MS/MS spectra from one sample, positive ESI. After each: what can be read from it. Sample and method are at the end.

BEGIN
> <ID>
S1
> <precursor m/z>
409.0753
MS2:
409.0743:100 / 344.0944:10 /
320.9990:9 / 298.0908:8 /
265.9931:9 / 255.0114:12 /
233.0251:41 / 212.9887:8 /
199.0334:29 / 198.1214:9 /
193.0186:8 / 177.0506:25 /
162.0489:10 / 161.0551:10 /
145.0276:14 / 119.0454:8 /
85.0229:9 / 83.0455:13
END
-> Ion formula C16H18NaO11+; adduct and structure open. This scan alone may not settle the call. tR 1.2 min.

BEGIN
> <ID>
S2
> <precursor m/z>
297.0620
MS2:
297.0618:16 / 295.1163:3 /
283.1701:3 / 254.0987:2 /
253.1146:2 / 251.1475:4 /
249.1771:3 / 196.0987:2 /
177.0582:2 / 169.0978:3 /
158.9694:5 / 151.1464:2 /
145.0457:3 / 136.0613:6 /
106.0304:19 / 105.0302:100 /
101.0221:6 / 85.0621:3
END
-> Best ion formula, uncertain: C13H13O8+. This scan alone may not settle the call. Much of the strong signal is not assigned to this ion. tR 1.1 min.

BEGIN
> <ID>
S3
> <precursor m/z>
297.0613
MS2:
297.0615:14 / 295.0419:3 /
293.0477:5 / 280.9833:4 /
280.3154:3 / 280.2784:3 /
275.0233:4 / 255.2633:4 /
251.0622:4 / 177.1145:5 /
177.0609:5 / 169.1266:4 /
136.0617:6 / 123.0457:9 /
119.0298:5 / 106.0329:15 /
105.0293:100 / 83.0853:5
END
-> Best ion formula, uncertain: C13H13O8+. This scan alone may not settle the call. Much of the strong signal is not assigned to this ion. tR 1.1 min.

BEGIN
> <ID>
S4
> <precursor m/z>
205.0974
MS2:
205.0956:13 "C11H13N2O2+ (precursor)" / 189.0762:18 /
188.0706:100 "C11H10NO2+ loss of NH3" / 187.9704:5 /
187.0919:3 / 186.0625:4 /
165.0539:4 / 160.0743:10 "C10H10NO+ loss of CH3NO" /
159.0943:5 / 158.9917:4 /
147.0635:4 / 146.0601:38 "C9H8NO+ loss of C2H5NO" /
144.0789:11 / 143.0733:8 /
137.0910:4 / 118.0642:6 "C8H8N+ (piece *c1c[nH]c2ccccc12)" /
116.0486:6 "C8H6N+ (piece *c1c[nH]c2ccccc12)" / 83.0435:4
END
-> [M+H]+ of C11H12N2O2, probably Tryptophan, NC(Cc1c[nH]c2ccccc12)C(=O)O. This scan alone may not settle the call. tR 1.2 min.
Chance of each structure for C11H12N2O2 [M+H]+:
- 0.87 Tryptophan, NC(Cc1c[nH]c2ccccc12)C(=O)O
- 0.13 other

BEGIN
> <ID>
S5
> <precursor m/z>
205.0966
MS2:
205.0978:20 "C11H13N2O2+ (precursor)" / 189.0739:30 /
188.0693:100 "C11H10NO2+ loss of NH3" / 186.0556:4 /
176.9698:4 / 171.0598:6 /
170.0587:18 "C11H8NO+ loss of H2O + NH3" / 169.0840:6 /
160.0750:6 "C10H10NO+ loss of CH3NO" / 159.0915:6 "C10H11N2+ tryptophan immonium" /
147.0585:3 / 146.0601:32 "C9H8NO+ loss of C2H5NO" /
144.0801:21 "C10H10N+ loss of CH3NO2" / 143.0635:7 /
143.0492:7 "C10H7O+ loss of CH6N2O" / 131.0650:6 /
118.0688:11 / 91.0494:5 "C2H7N2O2+ loss of C9H6"
END
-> [M+H]+ of C11H12N2O2, probably Tryptophan, NC(Cc1c[nH]c2ccccc12)C(=O)O. Class: Indoles and derivatives. tR 1.1 min.
Chance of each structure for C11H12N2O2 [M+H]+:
- 0.82 Tryptophan, NC(Cc1c[nH]c2ccccc12)C(=O)O
- 0.18 other

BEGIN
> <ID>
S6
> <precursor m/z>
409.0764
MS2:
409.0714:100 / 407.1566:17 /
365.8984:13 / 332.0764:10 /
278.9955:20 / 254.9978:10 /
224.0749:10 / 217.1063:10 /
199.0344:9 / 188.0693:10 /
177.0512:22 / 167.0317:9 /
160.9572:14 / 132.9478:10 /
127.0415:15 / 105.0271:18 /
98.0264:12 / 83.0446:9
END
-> Best ion formula, uncertain: C16H18NaO11+. This scan alone may not settle the call. tR 1.2 min.

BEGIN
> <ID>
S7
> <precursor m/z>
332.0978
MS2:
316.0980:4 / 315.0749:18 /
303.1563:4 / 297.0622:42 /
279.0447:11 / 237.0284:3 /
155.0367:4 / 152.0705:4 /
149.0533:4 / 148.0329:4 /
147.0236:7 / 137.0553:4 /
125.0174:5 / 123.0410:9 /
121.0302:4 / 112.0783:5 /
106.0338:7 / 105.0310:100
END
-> Best ion formula, uncertain: C13H18NO9+. This scan alone may not settle the call. Much of the strong signal is not assigned to this ion. tR 1.1 min.

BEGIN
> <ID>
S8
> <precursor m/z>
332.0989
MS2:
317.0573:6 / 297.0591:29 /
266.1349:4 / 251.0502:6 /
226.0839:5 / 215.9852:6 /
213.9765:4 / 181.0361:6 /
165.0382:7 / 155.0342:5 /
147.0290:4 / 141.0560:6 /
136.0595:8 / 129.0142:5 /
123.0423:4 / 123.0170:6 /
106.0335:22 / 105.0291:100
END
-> Ion formula C13H18NO9+; adduct and structure open. This scan alone may not settle the call. Much of the strong signal is not assigned to this ion. tR 1.1 min.

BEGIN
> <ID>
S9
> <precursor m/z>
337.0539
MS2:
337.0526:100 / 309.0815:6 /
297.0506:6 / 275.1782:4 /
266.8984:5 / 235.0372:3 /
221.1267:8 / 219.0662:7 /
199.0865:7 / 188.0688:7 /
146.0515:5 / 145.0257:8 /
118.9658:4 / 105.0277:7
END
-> Ion formula C13H14NaO9+; adduct and structure open. This ion alone may not settle the call. tR 1.0 min.

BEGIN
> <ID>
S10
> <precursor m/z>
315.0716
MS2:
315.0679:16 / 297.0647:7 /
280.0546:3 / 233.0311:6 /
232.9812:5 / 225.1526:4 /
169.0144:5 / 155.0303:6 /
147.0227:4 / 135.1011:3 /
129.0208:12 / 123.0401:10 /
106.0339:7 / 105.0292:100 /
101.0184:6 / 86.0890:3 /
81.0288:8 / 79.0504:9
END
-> Ion formula C13H15O9+; adduct and structure open. This ion alone may not settle the call. Much of the strong signal is not assigned to this ion. tR 1.0 min.

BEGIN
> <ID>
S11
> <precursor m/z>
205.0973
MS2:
205.0953:9 "C11H13N2O2+ (precursor)" / 202.9871:4 /
189.0770:3 / 188.0691:100 "C11H10NO2+ loss of NH3" /
176.0136:3 / 158.0470:4 /
146.0592:21 "C9H8NO+ loss of C2H5NO" / 145.0499:3 /
144.0806:3 / 143.0719:3 /
142.0619:6 / 133.0768:3 /
130.0582:6 / 118.0641:11 "C8H8N+ (piece *c1c[nH]c2ccccc12)" /
117.0562:4 / 106.9351:3 /
105.0324:3 / 91.0510:6
END
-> [M+H]+ of C11H12N2O2, probably Tryptophan, NC(Cc1c[nH]c2ccccc12)C(=O)O. tR 1.1 min.
Chance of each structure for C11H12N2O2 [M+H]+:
- 0.80 Tryptophan, NC(Cc1c[nH]c2ccccc12)C(=O)O
- 0.20 other

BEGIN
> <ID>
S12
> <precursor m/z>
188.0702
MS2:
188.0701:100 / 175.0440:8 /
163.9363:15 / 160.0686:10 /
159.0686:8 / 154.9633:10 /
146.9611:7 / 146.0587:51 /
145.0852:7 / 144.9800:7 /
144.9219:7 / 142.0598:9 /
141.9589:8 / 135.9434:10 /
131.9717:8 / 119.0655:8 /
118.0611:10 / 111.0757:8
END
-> Ion formula C11H10NO2+; adduct and structure open. This scan alone may not settle the call. tR 1.2 min.

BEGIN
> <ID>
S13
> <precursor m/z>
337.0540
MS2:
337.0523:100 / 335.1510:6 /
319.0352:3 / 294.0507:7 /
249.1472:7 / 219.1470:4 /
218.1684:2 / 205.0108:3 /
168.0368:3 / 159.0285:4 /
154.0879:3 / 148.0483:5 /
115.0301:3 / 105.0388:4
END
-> Ion formula C13H14NaO9+; adduct and structure open. This ion alone may not settle the call. tR 1.0 min.

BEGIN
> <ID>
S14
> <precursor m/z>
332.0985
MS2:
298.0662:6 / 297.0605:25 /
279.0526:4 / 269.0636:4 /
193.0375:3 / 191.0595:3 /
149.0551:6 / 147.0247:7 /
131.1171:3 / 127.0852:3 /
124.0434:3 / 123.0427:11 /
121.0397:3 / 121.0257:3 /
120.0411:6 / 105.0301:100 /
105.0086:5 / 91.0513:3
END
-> Ion formula C13H18NO9+; adduct and structure open. This scan alone may not settle the call. Much of the strong signal is not assigned to this ion. tR 1.1 min.

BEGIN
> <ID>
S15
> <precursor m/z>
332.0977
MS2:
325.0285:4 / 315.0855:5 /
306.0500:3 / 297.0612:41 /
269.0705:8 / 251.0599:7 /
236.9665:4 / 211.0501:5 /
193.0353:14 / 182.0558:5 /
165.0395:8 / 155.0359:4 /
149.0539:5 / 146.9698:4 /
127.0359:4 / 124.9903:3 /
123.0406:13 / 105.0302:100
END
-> Ion formula C13H18NO9+; adduct and structure open. This scan alone may not settle the call. Much of the strong signal is not assigned to this ion. tR 1.1 min.

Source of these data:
Organism or sample type: Citrus sinensis
Mass spectrometer: maXis 4G
Material: leaf
Extract: ethanol (100%)
Study: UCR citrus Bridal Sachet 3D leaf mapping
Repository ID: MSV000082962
